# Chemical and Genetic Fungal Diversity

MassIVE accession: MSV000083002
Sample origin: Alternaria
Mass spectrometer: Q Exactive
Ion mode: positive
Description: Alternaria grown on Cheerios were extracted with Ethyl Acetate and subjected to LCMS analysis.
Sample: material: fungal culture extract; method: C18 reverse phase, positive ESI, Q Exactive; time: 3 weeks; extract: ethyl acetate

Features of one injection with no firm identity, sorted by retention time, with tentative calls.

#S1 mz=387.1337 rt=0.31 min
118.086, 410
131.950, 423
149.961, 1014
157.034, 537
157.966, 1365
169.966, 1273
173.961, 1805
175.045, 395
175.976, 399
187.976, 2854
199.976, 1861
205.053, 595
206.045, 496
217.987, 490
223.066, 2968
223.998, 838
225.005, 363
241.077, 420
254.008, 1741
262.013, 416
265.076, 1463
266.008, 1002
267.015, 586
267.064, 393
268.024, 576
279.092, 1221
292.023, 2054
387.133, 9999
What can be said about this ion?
Precursor loses C6H10O4 to 241.077. Fragments with one fitting formula: 118.086 C5H12NO2+.

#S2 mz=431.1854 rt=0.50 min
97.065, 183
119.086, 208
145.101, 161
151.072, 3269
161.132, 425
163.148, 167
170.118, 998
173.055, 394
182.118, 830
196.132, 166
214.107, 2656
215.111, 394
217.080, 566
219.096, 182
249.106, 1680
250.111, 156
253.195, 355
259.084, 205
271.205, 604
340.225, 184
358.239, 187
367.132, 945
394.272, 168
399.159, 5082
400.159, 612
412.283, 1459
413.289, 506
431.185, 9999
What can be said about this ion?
Precursor loses CH4O to 399.159. Fragments with one fitting formula: 170.118 C9H16NO2+, 161.132 C12H17+.

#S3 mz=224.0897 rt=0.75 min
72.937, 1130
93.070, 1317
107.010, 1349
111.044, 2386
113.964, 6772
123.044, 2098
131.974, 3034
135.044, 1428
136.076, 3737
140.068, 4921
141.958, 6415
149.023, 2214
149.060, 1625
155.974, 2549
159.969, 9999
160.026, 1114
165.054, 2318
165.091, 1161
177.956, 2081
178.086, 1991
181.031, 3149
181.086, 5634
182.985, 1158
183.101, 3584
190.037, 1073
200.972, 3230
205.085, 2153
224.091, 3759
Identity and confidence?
Precursor loses CH2O2 to 178.086. Fragments with one fitting formula: 136.076 C8H10NO+, 123.044 C7H7O2+, 111.044 C6H7O2+, 93.070 C7H9+.

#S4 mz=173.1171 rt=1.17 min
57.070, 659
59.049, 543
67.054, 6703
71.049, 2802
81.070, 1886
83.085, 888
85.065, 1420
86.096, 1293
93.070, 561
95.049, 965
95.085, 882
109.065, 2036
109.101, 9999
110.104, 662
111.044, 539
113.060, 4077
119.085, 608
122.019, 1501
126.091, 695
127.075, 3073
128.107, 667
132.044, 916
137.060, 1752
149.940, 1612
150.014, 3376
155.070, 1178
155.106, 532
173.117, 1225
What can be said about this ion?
Precursor loses C2H6O to 127.075, CH2O2 + H2O to 109.101. Fragments with one fitting formula: 155.106 C9H15O2+, 128.107 C7H14NO+, 127.075 C7H11O2+, 126.091 C7H12NO+, 113.060 C6H9O2+, 109.101 C8H13+, 95.085 C7H11+, 85.065 C5H9O+, 83.085 C6H11+, 81.070 C6H9+, 71.049 C4H7O+, 67.054 C5H7+, 59.049 C3H7O+, 57.070 C4H9+.

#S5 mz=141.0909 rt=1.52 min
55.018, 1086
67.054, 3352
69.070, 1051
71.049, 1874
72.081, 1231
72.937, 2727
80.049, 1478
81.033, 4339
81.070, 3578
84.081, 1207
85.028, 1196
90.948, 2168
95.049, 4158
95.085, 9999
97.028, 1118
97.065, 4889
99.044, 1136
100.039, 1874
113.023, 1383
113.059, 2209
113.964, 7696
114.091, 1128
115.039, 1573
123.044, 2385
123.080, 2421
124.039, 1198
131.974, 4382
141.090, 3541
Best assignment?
Precursor loses H2O to 123.080, CH2O2 to 95.085, C2H6O to 95.049, C2H4O2 to 81.070. Fragments with one fitting formula: 123.080 C8H11O+, 113.059 C6H9O2+, 99.044 C5H7O2+, 97.065 C6H9O+, 97.028 C5H5O2+, 95.085 C7H11+, 95.049 C6H7O+, 85.028 C4H5O2+, 84.081 C5H10N+, 81.070 C6H9+, 81.033 C5H5O+, 80.049 C5H6N+, 72.081 C4H10N+, 71.049 C4H7O+, 69.070 C5H9+, 67.054 C5H7+, 55.018 C3H3O+.

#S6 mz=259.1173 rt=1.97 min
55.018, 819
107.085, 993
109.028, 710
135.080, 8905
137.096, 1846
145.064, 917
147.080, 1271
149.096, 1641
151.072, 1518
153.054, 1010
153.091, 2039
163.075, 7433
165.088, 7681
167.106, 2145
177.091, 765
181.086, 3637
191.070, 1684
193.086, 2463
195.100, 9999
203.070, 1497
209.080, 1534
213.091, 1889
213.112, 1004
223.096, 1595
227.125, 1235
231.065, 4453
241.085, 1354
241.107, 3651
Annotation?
Likely formula C12H18O6 ([M+H]+, ion C12H19O6+). Estimated probability 0.95.
Fragment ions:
- 55.018 = C3H3O+
- 107.085 = C8H11+ loss of C4H8O6
- 109.028 = C6H5O2+ loss of C6H14O4
- 135.080 = C9H11O+ loss of C3H8O5
- 137.096 = C9H13O+ loss of C3H6O5
- 145.064 = C10H9O+ loss of C2H10O5
- 147.080 = C10H11O+ loss of C2H8O5
- 149.096 = C10H13O+ loss of C2H6O5
- 153.054 = C8H9O3+ loss of C4H10O3
- 153.091 = C9H13O2+ loss of C3H6O4
- 163.075 = C10H11O2+ loss of C2H8O4
- 167.106 = C10H15O2+ loss of C2H4O4
- 177.091 = C11H13O2+ loss of CH6O4
- 181.086 = C10H13O3+ loss of C2H6O3
- 191.070 = C11H11O3+ loss of CH8O3
- 193.086 = C11H13O3+ loss of CH6O3
- 209.080 = C11H13O4+ loss of CH6O2
- 213.112 = C11H17O4+ loss of CH2O2
- 223.096 = C12H15O4+ loss of 2 H2O
- 241.107 = C12H17O5+ loss of H2O

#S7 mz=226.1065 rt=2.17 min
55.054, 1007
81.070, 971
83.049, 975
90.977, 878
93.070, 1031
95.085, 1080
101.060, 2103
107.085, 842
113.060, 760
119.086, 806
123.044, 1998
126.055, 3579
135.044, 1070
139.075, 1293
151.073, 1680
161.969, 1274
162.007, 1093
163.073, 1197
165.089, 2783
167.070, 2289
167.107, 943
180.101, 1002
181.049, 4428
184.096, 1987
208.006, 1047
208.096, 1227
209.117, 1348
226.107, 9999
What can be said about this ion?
Likely formula C11H15NO4 ([M+H]+, ion C11H16NO4+). Estimated probability 0.82.
Fragment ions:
- 55.054 = C4H7+ loss of C7H9NO4
- 81.070 = C6H9+ loss of C5H7NO4
- 83.049 = C5H7O+ loss of C6H9NO3
- 93.070 = C7H9+ loss of C4H7NO4
- 95.085 = C7H11+ loss of C4H5NO4
- 101.060 = C5H9O2+ loss of C6H7NO2
- 107.085 = C8H11+ loss of C3H5NO4
- 113.060 = C6H9O2+ loss of C5H7NO2
- 119.086 = C9H11+ loss of C2H5NO4
- 123.044 = C7H7O2+ loss of C4H9NO2
- 126.055 = C6H8NO2+ loss of C5H8O2
- 135.044 = C8H7O2+ loss of C3H9NO2
- 139.075 = C8H11O2+ loss of C3H5NO2
- 167.070 = C9H11O3+ loss of C2H5NO
- 167.107 = C10H15O2+ loss of CHNO2
- 180.101 = C10H14NO2+ loss of CH2O2
- 181.049 = C9H9O4+ loss of C2H7N
- 184.096 = C9H14NO3+ loss of C2H2O
- 208.096 = C11H14NO3+ loss of H2O
- 226.107 = precursor

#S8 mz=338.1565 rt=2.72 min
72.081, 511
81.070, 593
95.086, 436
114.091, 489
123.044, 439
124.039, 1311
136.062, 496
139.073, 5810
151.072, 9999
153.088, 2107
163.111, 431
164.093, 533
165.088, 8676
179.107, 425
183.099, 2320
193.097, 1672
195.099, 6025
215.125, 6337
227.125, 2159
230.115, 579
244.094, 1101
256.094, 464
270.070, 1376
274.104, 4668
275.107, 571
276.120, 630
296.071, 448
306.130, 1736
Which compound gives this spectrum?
Best ion formula, uncertain: C15H25NNaO6+. A better scan would help confirm this. Estimated probability 0.65.
Fragment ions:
- 72.081 = C4H10N+
- 81.070 = C6H9+
- 95.086 = C7H11+
- 114.091 = C6H12NO+
- 123.044 = C7H7O2+
- 124.039 = C6H6NO2+
- 139.073 = C6H12NaO2+ loss of C9H13NO4
- 151.072 = C7H12NaO2+ loss of C8H13NO4
- 153.088 = C7H14NaO2+ loss of C8H11NO4
- 163.111 = C11H15O+ loss of C4H10NNaO5
- 165.088 = C8H14NaO2+ loss of C7H11NO4
- 179.107 = C11H15O2+ loss of C4H10NNaO4
- 183.099 = C8H16NaO3+ loss of C7H9NO3
- 195.099 = C9H16NaO3+ loss of C6H9NO3
- 215.125 = C9H20NaO4+ loss of C6H5NO2
- 227.125 = C10H20NaO4+ loss of C5H5NO2
- 230.115 = C12H17NNaO2+ loss of C3H8O4
- 276.120 = C13H19NNaO4+ loss of C2H6O2
- 306.130 = C14H21NNaO5+ loss of CH4O

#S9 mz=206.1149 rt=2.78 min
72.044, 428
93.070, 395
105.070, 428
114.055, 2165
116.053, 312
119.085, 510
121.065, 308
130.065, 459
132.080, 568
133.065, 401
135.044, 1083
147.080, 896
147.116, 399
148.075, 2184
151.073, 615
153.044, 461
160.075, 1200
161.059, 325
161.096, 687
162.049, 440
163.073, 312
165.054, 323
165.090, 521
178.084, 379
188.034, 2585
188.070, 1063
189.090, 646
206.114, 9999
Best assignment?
The ion is C10H17NNaO2+. This ion alone may not settle the call.

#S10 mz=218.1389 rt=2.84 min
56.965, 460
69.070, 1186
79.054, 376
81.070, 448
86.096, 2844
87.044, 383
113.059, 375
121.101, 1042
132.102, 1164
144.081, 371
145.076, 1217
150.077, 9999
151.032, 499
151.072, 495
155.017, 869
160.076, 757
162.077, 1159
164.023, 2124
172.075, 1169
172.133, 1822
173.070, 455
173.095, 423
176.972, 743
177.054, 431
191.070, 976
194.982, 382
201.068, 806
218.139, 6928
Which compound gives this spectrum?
The ion is C10H20NO4+. A better scan would help confirm this.

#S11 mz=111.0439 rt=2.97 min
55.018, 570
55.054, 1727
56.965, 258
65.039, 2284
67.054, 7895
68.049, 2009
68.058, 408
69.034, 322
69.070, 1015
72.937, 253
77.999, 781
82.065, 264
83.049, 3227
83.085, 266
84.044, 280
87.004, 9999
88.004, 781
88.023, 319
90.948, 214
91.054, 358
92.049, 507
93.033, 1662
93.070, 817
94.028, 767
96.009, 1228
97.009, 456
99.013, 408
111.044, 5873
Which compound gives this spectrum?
The ion is C6H7O2+. Estimated probability 1.00.
Fragment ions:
- 55.018 = C3H3O+ loss of C3H4O
- 55.054 = C4H7+ loss of C2O2
- 65.039 = C5H5+ loss of CH2O2
- 67.054 = C5H7+ loss of CO2
- 83.049 = C5H7O+ loss of CO
- 93.033 = C6H5O+ loss of H2O
- 111.044 = precursor

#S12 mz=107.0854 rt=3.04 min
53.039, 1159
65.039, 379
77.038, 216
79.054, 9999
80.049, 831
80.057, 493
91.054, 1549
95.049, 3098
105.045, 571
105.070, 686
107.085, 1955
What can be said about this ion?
Best ion formula, uncertain: C8H11+. Estimated probability 0.82.
Fragment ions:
- 53.039 = C4H5+ loss of C4H6
- 79.054 = C6H7+ loss of C2H4
- 91.054 = C7H7+ loss of CH4
- 107.085 = precursor

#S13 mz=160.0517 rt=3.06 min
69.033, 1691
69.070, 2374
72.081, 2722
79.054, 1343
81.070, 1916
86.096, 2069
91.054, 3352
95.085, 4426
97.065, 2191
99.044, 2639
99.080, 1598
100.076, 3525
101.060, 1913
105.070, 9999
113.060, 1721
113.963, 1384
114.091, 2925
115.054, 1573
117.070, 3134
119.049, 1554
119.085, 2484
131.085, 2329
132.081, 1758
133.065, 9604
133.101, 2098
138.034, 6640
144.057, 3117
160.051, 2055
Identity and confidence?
Fragments with one fitting formula: 115.054 C9H7+, 100.076 C5H10NO+, 99.080 C6H11O+, 97.065 C6H9O+, 95.085 C7H11+, 91.054 C7H7+, 81.070 C6H9+, 79.054 C6H7+, 72.081 C4H10N+, 69.070 C5H9+, 69.033 C4H5O+.

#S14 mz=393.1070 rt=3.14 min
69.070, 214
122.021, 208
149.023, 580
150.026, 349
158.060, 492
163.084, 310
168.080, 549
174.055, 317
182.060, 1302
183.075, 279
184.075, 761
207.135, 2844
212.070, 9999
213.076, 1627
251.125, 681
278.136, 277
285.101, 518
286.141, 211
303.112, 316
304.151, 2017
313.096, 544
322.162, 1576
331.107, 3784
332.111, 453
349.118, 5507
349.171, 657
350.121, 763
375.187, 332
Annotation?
Best ion formula, uncertain: C21H17N2O6+. Estimated probability 0.59.
Fragment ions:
- 149.023 = C8H5O3+
- 158.060 = C10H8NO+
- 168.080 = C12H10N+
- 182.060 = C12H8NO+
- 184.075 = C12H10NO+
- 212.070 = C13H10NO2+ loss of C8H7NO4
- 285.101 = C19H13N2O+ loss of C2H4O5
- 313.096 = C20H13N2O2+ loss of CH4O4
- 331.107 = C20H15N2O3+ loss of CH2O3
- 349.118 = C20H17N2O4+ loss of CO2

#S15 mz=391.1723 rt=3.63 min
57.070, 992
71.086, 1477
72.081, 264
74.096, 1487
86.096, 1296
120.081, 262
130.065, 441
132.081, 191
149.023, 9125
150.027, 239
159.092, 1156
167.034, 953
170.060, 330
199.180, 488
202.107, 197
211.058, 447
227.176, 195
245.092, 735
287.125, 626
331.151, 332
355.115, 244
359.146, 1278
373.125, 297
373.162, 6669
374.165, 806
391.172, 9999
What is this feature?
Precursor loses H2O to 373.162, CH4O to 359.146. Fragments with one fitting formula: 159.092 C10H11N2+, 86.096 C5H12N+, 74.096 C4H12N+, 71.086 C5H11+, 57.070 C4H9+. Candidate ion formulas, none certain: C17H23N6O5+, score 0.29. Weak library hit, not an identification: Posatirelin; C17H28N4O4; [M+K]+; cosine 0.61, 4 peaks.
